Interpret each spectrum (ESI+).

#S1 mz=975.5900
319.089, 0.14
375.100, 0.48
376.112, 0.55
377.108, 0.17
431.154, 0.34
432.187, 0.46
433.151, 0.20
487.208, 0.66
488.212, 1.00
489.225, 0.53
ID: Tentative composition C58H87O8P2+. What was isolated is the M+2 isotope of that ion. Estimated probability 0.76. RT = 6.0 min

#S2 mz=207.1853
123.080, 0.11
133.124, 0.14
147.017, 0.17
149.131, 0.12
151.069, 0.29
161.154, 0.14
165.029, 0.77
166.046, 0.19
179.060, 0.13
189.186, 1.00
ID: No confident match or formula. RT = 3.1 min

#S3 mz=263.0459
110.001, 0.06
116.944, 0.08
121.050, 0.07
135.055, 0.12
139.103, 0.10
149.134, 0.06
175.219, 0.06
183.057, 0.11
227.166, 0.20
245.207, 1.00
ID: No confident match or formula. RT = 6.0 min

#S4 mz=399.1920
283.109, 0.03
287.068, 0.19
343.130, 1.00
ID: Precursor loses C4H8 to 343.130. Formula candidates: C20H32O6P+, score 0.58. Top candidate: [M+H]+ of C20H31O6P. If C20H32O6P+: peaks explained: 343.130 C16H24O6P+, 287.068 C12H16O6P+. RT = 5.2 min

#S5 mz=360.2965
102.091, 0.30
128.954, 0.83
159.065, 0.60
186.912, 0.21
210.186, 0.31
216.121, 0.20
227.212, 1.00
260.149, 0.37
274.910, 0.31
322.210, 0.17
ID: Small ions: 159.065 C7H11O4+, 102.091 C5H12NO+. RT = 2.9 min

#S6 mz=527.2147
101.059, 0.04 <C5H9O2+>
127.015, 0.63 <C2H8O4P+>
179.047, 0.11 <C6H12O4P+>
189.031, 0.20 <C7H10O4P+>
197.057, 0.18 <C6H14O5P+>
227.068, 1.00 <C7H16O6P+>
241.062, 0.24 <C11H14O4P+>
245.093, 0.50 <C11H18O4P+>
401.208, 0.91 <C20H34O6P+>
527.215, 0.04 <precursor>
ID: Ion C22H41O10P2+, likely [M+H]+ of C22H40O10P2; structure open. Estimated probability 0.81. RT = 4.8 min.
Chance of each structure for C22H40O10P2 [M+H]+: COP(=O)(OC)OCC(CO)(CO)COP(=O)(OC)Oc1ccc(C(C)(C)C)cc1C(C)(C)C (in silico): 14%; not listed: 86%

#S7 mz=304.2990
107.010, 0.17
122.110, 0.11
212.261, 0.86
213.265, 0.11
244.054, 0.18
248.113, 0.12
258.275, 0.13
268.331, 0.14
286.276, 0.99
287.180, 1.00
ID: Tentative composition C21H38N+. RT = 6.5 min

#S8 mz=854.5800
121.065, 0.11 <C8H9O+>
131.070, 0.12 <C6H11O3+>
133.086, 1.00 <C6H13O3+>
147.080, 0.12 <C10H11O+>
165.091, 0.12 <C10H13O2+>
175.096, 0.10 <C8H15O4+>
177.112, 0.26 <C8H17O4+>
247.205, 0.47 <C17H27O+>
273.221, 0.09 <C19H29O+>
291.232, 0.69 <C19H31O2+>
ID: Tentatively CCCCCCCCCc1ccc(OCCOCCOCCOCCOCCOCCOCCOCCOCCOCCOCCOCCOCCOCCO)cc1 or a related isomer (C43H80O15, [M+NH4]+). Likely class: Phenol ethers. Estimated probability 0.52. RT = 6.2 min.
Chance of each structure for C43H80O15 [M+NH4]+: CCCCCCCCCc1ccc(OCCOCCOCCOCCOCCOCCOCCOCCOCCOCCOCCOCCOCCOCCO)cc1: 23%; CCC(C)CCC(CC)c1ccc(OCCOCCOCCOCCOCCOCCOCCOCCOCCOCCOCCOCCOCCOCCO)cc1: 4%; CCCCCCC(C)(C)c1ccc(OCCOCCOCCOCCOCCOCCOCCOCCOCCOCCOCCOCCOCCOCCO)cc1: 3%; not listed: 70%

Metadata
Organism: Homo sapiens
Acquired on: LTQ Velos ETD
Study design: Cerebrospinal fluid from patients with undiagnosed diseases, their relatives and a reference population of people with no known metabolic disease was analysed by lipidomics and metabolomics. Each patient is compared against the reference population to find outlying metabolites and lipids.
Method: LC-MS/MS lipidomics, positive mode
Material: cerebrospinal fluid
Clinical group: undiagnosed disease patient or relative
Data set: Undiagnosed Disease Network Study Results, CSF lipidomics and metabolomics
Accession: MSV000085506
